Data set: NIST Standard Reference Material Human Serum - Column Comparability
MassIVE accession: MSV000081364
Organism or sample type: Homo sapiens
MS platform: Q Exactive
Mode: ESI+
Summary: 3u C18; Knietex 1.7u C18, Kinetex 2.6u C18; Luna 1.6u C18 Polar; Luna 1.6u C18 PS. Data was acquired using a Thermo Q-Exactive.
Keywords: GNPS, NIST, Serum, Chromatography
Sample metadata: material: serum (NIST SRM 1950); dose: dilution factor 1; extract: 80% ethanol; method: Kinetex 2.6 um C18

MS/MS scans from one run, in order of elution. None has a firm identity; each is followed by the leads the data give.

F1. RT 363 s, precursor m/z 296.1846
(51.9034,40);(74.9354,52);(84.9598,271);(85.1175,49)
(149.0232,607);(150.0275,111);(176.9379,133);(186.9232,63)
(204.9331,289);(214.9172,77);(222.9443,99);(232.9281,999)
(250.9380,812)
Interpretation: Reads as inorganic or metal-containing ion.

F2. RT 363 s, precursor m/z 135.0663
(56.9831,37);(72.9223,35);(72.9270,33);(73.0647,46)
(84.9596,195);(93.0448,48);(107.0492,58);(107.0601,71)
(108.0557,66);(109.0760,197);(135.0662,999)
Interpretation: Ion formula C6H7N4+; adduct and structure open.

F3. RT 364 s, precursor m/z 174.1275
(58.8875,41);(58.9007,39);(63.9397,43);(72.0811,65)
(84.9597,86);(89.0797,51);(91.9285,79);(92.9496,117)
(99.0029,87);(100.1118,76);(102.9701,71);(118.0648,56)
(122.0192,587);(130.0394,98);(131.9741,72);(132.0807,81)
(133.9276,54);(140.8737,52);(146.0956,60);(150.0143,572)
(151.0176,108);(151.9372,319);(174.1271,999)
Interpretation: Best ion formula, uncertain: C12H16N+. This scan alone may not settle the call. Much of the strong signal is not assigned to this ion.

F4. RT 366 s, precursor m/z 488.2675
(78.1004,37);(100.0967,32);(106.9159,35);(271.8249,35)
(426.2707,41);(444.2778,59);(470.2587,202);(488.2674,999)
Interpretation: Mass differences fit H2O to 470.2587, CO2 to 444.2778.

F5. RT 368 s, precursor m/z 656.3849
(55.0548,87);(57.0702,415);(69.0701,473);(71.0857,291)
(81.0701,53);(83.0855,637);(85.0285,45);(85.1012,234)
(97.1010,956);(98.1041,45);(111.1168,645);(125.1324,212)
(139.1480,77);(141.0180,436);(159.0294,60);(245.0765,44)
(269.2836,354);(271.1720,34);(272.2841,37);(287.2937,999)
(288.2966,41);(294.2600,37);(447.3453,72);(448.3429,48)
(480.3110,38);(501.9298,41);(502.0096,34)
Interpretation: Candidate ion formulas, none certain: C30H58NO14+, score 0.67. If right, neutral C30H54O14, [M+NH4]+. If C30H58NO14+: fragment formulas: 448.3429 C27H46NO4+, 447.3453 C28H47O4+, 287.2937 C18H39O2+, 269.2836 C18H37O+, 159.0294 C6H7O5+, 141.0180 C6H5O4+, 139.1480 C10H19+, 125.1324 C9H17+, 111.1168 C8H15+, 97.1010 C7H13+, 85.1012 C6H13+, 85.0285 C4H5O2+, 83.0855 C6H11+, 81.0701 C6H9+, 71.0857 C5H11+, 69.0701 C5H9+, 57.0702 C4H9+, 55.0548 C4H7+.

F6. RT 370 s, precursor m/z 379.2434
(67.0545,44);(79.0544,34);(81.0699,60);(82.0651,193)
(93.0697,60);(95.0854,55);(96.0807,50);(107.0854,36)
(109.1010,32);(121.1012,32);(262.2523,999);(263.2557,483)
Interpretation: Best ion formula, uncertain: C18H37NO5P+. What was isolated is the M+1 isotope of that ion.

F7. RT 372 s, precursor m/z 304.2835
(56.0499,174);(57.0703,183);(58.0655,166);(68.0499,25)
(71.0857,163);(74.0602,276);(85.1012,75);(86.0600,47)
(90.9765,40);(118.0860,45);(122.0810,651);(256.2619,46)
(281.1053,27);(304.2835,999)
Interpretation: [M+H]+ of C17H37NO3; a weak lead is N,N-bis(2-hydroxyethyl)tridecan-1-amine oxide, CCCCCCCCCCCCC[N+]([O-])(CCO)CCO or something close to it.
Candidates for C17H37NO3 [M+H]+, with the chance of each: N,N-bis(2-hydroxyethyl)tridecan-1-amine oxide, CCCCCCCCCCCCC[N+]([O-])(CCO)CCO, p=0.52; CCCCCCCCCCCC(C)[N+]([O-])(CCO)CCO (in silico), p=0.03; not listed, p=0.45
Annotated peaks: 304.2835 C17H38NO3+ precursor; 122.0810 C4H12NO3+; 118.0860 C5H12NO2+; 86.0600 C4H8NO+; 85.1012 C6H13+; 74.0602 C3H8NO+; 71.0857 C5H11+; 58.0655 C3H8N+; 57.0703 C4H9+; 56.0499 C3H6N+

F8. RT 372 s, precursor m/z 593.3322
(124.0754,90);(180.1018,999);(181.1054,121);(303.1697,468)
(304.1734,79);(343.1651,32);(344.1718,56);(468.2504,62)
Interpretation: [M+H]+ of C33H44N4O6; best candidate, uncertain: Urobilinogen, CCC1=C(C)C(Cc2[nH]c(Cc3[nH]c(CC4NC(=O)C(C)=C4CC)c(C)c3CCC(=O)O)c(CCC(=O)O)c2C)NC1=O. Likely class: Tetrapyrroles and derivatives.
Candidates for C33H44N4O6 [M+H]+, with the chance of each: Urobilinogen, CCC1=C(C)C(Cc2[nH]c(Cc3[nH]c(CC4NC(=O)C(C)=C4CC)c(C)c3CCC(=O)O)c(CCC(=O)O)c2C)NC1=O, p=0.65; CCC1=C(C)C(Cc2[nH]c(Cc3[nH]c(CC4NC(=O)C(CC)=C4C)c(C)c3CCC(=O)O)c(CCC(=O)O)c2C)NC1=O, p=0.06; not listed, p=0.29
Annotated peaks: 303.1697 C17H23N2O3+; 180.1018 C10H14NO2+; 124.0754 C7H10NO+

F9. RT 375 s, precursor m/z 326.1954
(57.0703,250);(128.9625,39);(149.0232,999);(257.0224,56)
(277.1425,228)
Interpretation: Likely formula C17H24O5 ([M+NH4]+, ion C17H28NO5+).
Annotated peaks: 277.1425 C16H21O4+ (loss of CH7NO); 149.0232 C8H5O3+; 57.0703 C4H9+

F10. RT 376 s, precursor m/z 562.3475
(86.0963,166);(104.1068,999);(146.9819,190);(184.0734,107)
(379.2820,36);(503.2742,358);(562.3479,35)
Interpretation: A weak lead: LPC 18:0;O, C26H54NO8P, [M+Na]+.
Annotated peaks: 562.3479 C26H54NNaO8P+ precursor; 503.2742 C23H45NaO8P+ (loss of C3H9N); 146.9819 C2H5NaO4P+; 104.1068 C5H14NO+; 86.0963 C5H12N+

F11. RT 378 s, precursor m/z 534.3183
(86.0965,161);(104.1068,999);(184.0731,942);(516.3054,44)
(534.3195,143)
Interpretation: Probably PC 18:2, C26H48NO8P, as [M+H]+.
Annotated peaks: 534.3195 C26H49NO8P+ precursor; 184.0731 C5H15NO4P+; 104.1068 C5H14NO+; 86.0965 C5H12N+

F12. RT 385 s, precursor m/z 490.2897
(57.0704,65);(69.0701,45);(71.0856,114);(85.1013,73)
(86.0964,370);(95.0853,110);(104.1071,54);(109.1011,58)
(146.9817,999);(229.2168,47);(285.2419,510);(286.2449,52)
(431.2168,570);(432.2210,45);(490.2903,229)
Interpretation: A weak lead: LPC 14:0, C22H46NO7P, [M+Na]+.
Annotated peaks: 490.2903 C22H46NNaO7P+ precursor; 431.2168 C19H37NaO7P+ (loss of C3H9N); 285.2419 C17H33O3+; 229.2168 C14H29O2+; 146.9817 C2H5NaO4P+; 109.1011 C8H13+; 104.1071 C5H14NO+; 95.0853 C7H11+; 86.0964 C5H12N+; 85.1013 C6H13+; 71.0856 C5H11+; 69.0701 C5H9+; 57.0704 C4H9+

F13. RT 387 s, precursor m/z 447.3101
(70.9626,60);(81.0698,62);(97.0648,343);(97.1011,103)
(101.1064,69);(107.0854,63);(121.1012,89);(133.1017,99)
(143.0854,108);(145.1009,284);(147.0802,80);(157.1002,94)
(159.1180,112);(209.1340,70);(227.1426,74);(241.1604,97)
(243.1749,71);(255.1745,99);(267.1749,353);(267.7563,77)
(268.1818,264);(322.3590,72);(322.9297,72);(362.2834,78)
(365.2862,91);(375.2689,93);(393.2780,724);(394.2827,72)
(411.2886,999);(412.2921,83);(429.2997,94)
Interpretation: Likely formula C27H42O5 ([M+H]+, ion C27H43O5+).
Candidates for C27H42O5 [M+H]+, with the chance of each: 7alpha,12alpha-dihydroxy-3-oxocholest-4-en-27-oic acid, CC(CCCC(C)C1CCC2C3C(O)CC4=CC(=O)CCC4(C)C3CC(O)C12C)C(=O)O, p=0.35; CC(CCC(O)C(C)C(=O)O)C1CCC2C3C(O)CC4=CC(=O)CCC4(C)C3CCC12C, p=0.07; not listed, p=0.58
Annotated peaks: 429.2997 C27H41O4+ (loss of H2O); 411.2886 C27H39O3+ (loss of 2 H2O); 393.2780 C27H37O2+ (loss of 3 H2O); 375.2689 C27H35O+ (loss of H8O4); 268.1818 C19H24O+•; 255.1745 C18H23O+; 243.1749 C17H23O+; 227.1426 C16H19O+; 157.1002 C12H13+; 147.0802 C10H11O+; 145.1009 C11H13+; 143.0854 C11H11+; 133.1017 C10H13+; 121.1012 C9H13+; 107.0854 C8H11+; 97.1011 C7H13+; 97.0648 C6H9O+; 81.0698 C6H9+

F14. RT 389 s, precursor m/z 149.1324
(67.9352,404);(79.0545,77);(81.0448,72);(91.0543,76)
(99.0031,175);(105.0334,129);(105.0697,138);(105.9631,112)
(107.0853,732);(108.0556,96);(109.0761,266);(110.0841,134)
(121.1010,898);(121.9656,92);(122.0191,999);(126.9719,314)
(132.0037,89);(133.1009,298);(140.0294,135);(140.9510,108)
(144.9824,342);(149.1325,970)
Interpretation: Best ion formula, uncertain: C11H17+. Possibly formed in the source.

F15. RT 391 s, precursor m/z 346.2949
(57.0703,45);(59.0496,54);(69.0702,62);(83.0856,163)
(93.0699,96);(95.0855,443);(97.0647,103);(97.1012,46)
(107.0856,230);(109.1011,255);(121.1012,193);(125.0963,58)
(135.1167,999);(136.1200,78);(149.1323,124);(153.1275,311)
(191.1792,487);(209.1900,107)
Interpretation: Likely formula C19H36O4 ([M+NH4]+, ion C19H40NO4+).
Annotated peaks: 153.1275 C10H17O+; 149.1323 C11H17+; 135.1167 C10H15+; 125.0963 C8H13O+; 121.1012 C9H13+; 109.1011 C8H13+; 107.0856 C8H11+; 97.1012 C7H13+; 97.0647 C6H9O+; 95.0855 C7H11+; 93.0699 C7H9+; 83.0856 C6H11+; 69.0702 C5H9+; 59.0496 C3H7O+; 57.0703 C4H9+

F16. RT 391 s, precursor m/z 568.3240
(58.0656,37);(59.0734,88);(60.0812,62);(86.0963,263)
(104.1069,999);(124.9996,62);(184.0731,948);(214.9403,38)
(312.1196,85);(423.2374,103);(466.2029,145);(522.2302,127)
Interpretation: A weak lead: PC 18:1;O2, C26H50NO10P, [M+H]+.
Annotated peaks: 423.2374 C23H35O7+; 312.1196 C11H23NO7P+; 184.0731 C5H15NO4P+; 124.9996 C2H6O4P+; 104.1069 C5H14NO+; 86.0963 C5H12N+; 60.0812 C3H10N+
